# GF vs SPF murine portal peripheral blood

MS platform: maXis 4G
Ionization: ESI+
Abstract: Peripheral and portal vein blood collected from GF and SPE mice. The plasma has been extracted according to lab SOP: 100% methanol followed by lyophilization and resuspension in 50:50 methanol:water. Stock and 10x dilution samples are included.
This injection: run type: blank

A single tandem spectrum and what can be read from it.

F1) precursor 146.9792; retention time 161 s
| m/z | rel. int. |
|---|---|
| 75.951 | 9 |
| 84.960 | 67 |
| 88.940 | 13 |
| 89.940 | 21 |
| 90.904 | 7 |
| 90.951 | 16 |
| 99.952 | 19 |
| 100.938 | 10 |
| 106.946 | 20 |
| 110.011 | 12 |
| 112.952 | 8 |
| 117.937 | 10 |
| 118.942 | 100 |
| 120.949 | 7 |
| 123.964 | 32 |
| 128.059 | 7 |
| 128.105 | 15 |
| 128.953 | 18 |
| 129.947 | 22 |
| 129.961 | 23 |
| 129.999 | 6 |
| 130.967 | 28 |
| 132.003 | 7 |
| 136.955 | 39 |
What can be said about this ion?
Likely inorganic or metal-containing ion. Estimated probability 0.65.
